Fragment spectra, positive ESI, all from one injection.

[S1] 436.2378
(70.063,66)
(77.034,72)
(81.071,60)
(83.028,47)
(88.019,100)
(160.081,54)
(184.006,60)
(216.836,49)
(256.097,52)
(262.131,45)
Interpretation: Fragments with one fitting formula: 81.071 C6H9+, 70.063 C4H8N+. Commonly read as 70.063 (proline immonium), though other structures fit. Formula: undetermined. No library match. tR 1.7 min.

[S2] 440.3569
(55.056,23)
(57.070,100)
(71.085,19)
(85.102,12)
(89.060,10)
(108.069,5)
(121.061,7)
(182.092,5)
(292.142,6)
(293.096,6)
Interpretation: C22H50NO7+; most likely C22H46O7 as [M+NH4]+. No structure assigned. Class: Organooxygen compounds. (p = 0.81). tR 2.4 min.
Chance of each structure for C22H46O7 [M+NH4]+: CCCCCCCCCCOCCOCCOCCOCCOCCOCCO 50% | none of these 50%

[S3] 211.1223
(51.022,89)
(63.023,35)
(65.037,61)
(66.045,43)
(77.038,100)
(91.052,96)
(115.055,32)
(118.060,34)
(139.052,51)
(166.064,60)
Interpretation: Precursor loses C2H7N to 166.064. C14H15N2+; most likely C14H14N2 as [M+H]+. No structure assigned. (p = 0.89). tR 1.9 min.
Chance of each structure for C14H14N2 [M+H]+: N,N-diphenylaziridin-1-amine, c1ccc(N(c2ccccc2)N2CC2)cc1 7% | 2-ethenyl-1,1-diphenylhydrazine, C=CNN(c1ccccc1)c1ccccc1 5% | none of these 88%

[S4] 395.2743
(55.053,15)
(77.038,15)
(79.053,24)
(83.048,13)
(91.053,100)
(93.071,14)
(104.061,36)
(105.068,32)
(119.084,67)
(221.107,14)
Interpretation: Tentative composition C23H39O5+. This scan alone may not settle the call. (p = 0.76). tR 2.5 min.
Chance of each structure for C23H38O5 [M+H]+: Gemeprost, CCCCC(C)(C)C(O)C=CC1C(O)CC(=O)C1CCCCC=CC(=O)OC 26% | none of these 74%

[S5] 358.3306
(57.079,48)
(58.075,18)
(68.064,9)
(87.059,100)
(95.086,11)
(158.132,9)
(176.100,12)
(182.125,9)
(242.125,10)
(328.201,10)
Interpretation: Tentative composition C21H44NO3+. This scan alone may not settle the call. Some main peaks are unassigned, so the spectrum may be mixed. tR 2.6 min.

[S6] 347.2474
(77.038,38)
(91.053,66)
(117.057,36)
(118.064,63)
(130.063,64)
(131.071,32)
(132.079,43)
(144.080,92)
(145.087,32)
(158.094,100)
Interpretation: Tentative composition C24H31N2+. (p = 0.57). tR 2.5 min.
Chance of each structure for C24H30N2 [M+H]+: CC1=CC(C)(C)Nc2ccc(C3(C)CC(C)(C)Nc4ccccc43)cc21 16% | none of these 84%

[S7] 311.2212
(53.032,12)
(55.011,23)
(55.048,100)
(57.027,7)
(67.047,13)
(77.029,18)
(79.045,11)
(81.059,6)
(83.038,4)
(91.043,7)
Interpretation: Ion formula C18H31O4+; adduct and structure open. This scan alone may not settle the call. Some main peaks are unassigned, so the spectrum may be mixed. tR 2.1 min.

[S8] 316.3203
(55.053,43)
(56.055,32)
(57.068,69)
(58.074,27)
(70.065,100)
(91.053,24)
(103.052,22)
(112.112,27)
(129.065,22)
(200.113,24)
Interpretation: Tentative composition C19H42NO2+. (p = 0.86). tR 2.5 min.
Chance of each structure for C19H38O2 [M+NH4]+: Methyl stearate, CCCCCCCCCCCCCCCCCC(=O)OC 25% | Isopropyl palmitate, CCCCCCCCCCCCCCCC(=O)OC(C)C 8% | octyl undecanoate, CCCCCCCCCCC(=O)OCCCCCCCC 7% | heptyl dodecanoate, CCCCCCCCCCCC(=O)OCCCCCCC 4% | none of these 56%

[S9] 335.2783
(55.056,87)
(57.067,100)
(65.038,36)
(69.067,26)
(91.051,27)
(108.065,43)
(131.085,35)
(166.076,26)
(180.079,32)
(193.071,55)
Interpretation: Ion formula C18H39O5+; adduct and structure open. This scan alone may not settle the call. Some main peaks are unassigned, so the spectrum may be mixed. tR 2.5 min.

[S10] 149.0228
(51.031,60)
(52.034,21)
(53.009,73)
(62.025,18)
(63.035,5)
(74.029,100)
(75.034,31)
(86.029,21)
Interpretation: Tentative composition C8H5O3+. Some main peaks are unassigned, so the spectrum may be mixed. tR 2.6 min.

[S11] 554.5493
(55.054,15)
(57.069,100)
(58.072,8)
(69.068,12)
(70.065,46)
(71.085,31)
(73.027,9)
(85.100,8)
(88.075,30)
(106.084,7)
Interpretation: Tentative composition C35H72NO3+. (p = 0.88). tR 2.4 min.

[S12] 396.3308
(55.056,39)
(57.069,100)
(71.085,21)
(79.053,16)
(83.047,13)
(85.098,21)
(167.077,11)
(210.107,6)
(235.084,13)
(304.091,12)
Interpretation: C20H46NO6+; most likely C20H42O6 as [M+NH4]+. No structure assigned. Class: Organooxygen compounds. (p = 0.72). tR 2.4 min.
Chance of each structure for C20H42O6 [M+NH4]+: 2-[2-[2-[2-(2-decoxyethoxy)ethoxy]ethoxy]ethoxy]ethanol, CCCCCCCCCCOCCOCCOCCOCCOCCO 10% | none of these 90%

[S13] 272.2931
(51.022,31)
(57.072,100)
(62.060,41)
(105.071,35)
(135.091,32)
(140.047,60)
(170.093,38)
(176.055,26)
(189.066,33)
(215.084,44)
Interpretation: Tentative composition C17H38NO+. This scan alone may not settle the call. Some main peaks are unassigned, so the spectrum may be mixed. tR 2.4 min.

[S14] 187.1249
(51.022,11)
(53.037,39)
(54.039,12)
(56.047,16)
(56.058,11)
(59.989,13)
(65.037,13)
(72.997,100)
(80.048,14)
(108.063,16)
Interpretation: C9H19N2S+; most likely C9H18N2S as [M+H]+. No structure assigned. This scan alone may not settle the call. (p = 0.85). tR 1.8 min.

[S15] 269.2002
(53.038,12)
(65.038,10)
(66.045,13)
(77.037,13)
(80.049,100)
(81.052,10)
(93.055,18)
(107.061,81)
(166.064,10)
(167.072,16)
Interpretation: [M+H]+ of C18H24N2, probably 6PPD, CC(C)CC(C)Nc1ccc(Nc2ccccc2)cc1. Class: Organonitrogen compounds. (p = 0.88). tR 1.9 min.
Chance of each structure for C18H24N2 [M+H]+: 6PPD, CC(C)CC(C)Nc1ccc(Nc2ccccc2)cc1 88% | 4-N-hexan-2-yl-1-N-phenylbenzene-1,4-diamine, CCCCC(C)Nc1ccc(Nc2ccccc2)cc1 4% | none of these 8%

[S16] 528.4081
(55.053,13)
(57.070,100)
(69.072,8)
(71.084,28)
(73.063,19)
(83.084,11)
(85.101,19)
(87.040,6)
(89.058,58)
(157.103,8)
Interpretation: [M+NH4]+ of C26H54O9; a weak lead is CCCCCCCCCCOCCOCCOCCOCCOCCOCCOCCOCCO or something close to it. Class: Organooxygen compounds. (p = 0.61). tR 2.4 min.
Chance of each structure for C26H54O9 [M+NH4]+: CCCCCCCCCCOCCOCCOCCOCCOCCOCCOCCOCCO 61% | none of these 39%

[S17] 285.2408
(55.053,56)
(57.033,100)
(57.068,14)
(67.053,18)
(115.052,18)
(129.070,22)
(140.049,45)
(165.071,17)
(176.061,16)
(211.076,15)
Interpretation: Tentative composition C17H33O3+. (p = 0.61). tR 2.6 min.

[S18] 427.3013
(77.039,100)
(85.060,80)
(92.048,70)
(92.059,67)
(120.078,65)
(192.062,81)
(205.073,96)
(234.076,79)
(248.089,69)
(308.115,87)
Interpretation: Fragments with one fitting formula: 77.039 C6H5+. Formula: undetermined. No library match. tR 2.7 min.

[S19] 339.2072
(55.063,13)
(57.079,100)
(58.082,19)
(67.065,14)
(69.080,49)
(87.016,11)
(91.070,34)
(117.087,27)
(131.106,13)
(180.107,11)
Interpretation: Tentative composition C21H27N2O2+. This scan alone may not settle the call. Some main peaks are unassigned, so the spectrum may be mixed. tR 2.6 min.

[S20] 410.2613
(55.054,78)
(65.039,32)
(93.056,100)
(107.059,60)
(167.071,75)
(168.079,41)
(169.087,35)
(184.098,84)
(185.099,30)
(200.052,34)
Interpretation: Tentative composition C25H36N3S+. (p = 0.78). tR 2.9 min.

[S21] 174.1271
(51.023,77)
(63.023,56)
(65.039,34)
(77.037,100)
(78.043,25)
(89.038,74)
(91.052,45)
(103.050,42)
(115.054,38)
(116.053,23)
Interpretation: Precursor loses C3H9N to 115.054. Ion formula C12H16N+; adduct and structure open. This scan alone may not settle the call. Some main peaks are unassigned, so the spectrum may be mixed. tR 2.9 min.

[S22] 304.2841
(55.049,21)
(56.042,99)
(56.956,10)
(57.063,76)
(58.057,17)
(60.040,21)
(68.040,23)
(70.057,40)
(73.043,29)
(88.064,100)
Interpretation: Tentative composition C17H38NO3+. Another ion of the same compound would help confirm this. Some main peaks are unassigned, so the spectrum may be mixed. tR 2.1 min.

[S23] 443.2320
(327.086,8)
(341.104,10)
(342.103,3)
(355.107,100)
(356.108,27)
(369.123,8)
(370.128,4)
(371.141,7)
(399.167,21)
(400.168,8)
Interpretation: Ion formula C28H31N2O3+; adduct and structure open. Some main peaks are unassigned, so the spectrum may be mixed. tR 2.2 min.

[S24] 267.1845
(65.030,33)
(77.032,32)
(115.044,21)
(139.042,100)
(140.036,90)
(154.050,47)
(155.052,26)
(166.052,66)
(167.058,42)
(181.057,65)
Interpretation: Tentative composition C18H23N2+. This scan alone may not settle the call. Some main peaks are unassigned, so the spectrum may be mixed. tR 1.8 min.

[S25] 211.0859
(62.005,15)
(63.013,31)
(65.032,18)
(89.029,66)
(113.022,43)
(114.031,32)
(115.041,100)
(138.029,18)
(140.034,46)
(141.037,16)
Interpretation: Tentative composition C13H11N2O+. This scan alone may not settle the call. Some main peaks are unassigned, so the spectrum may be mixed. tR 2.0 min.

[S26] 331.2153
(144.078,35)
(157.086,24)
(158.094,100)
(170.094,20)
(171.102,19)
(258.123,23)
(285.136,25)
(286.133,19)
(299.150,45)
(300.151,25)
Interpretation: Tentative composition C23H27N2+. Some main peaks are unassigned, so the spectrum may be mixed. tR 1.8 min.

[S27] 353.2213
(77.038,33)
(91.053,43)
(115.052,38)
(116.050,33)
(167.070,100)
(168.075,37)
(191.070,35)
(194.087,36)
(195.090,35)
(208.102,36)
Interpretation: Fragments with one fitting formula: 116.050 C8H6N+. Formula: undetermined. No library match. tR 1.7 min.

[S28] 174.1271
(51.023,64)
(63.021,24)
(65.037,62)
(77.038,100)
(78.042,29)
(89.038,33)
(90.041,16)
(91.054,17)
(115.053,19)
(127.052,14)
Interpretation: Precursor loses C3H9N to 115.053. [M+H]+ of C12H15N; best candidate, uncertain: 2,2,4-Trimethyl-1,2-dihydroquinoline, CC1=CC(C)(C)Nc2ccccc21. (p = 0.55). tR 2.5 min.
Chance of each structure for C12H15N [M+H]+: 2,2,4-Trimethyl-1,2-dihydroquinoline, CC1=CC(C)(C)Nc2ccccc21 55% | none of these 45%

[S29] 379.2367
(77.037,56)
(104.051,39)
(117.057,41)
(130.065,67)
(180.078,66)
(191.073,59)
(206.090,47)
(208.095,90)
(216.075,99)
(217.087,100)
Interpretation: Fragments with one fitting formula: 130.065 C9H8N+. Commonly read as 130.065 (indole methylene), though other structures fit. Formula: undetermined. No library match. tR 1.9 min.

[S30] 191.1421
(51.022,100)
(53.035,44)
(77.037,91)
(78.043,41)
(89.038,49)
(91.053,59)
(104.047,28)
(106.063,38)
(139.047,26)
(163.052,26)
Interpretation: C13H19O+; most likely C13H18O as [M+H]+. No structure assigned. tR 1.7 min.

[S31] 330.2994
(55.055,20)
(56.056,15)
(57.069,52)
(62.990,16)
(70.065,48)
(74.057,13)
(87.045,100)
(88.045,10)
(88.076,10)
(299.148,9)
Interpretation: C19H40NO3+; most likely C19H39NO3 as [M+H]+. No structure assigned. (p = 0.71). tR 2.3 min.

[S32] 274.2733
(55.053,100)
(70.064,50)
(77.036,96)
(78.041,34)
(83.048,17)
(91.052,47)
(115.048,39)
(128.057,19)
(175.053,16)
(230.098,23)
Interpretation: Tentative composition C16H36NO2+. Some main peaks are unassigned, so the spectrum may be mixed. tR 2.0 min.

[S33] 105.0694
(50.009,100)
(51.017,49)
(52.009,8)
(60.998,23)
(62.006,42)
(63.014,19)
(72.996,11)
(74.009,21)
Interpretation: Ion formula C8H9+; adduct and structure open. Some main peaks are unassigned, so the spectrum may be mixed. tR 2.1 min.

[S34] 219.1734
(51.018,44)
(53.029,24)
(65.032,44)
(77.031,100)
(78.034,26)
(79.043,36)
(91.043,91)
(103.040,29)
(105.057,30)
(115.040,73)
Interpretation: Ion formula C15H23O+; adduct and structure open. This scan alone may not settle the call. Some main peaks are unassigned, so the spectrum may be mixed. tR 1.8 min.

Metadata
Organism: Antarctic bacteria
Acquired on: Agilent QTOF
Medium: IMA
Study: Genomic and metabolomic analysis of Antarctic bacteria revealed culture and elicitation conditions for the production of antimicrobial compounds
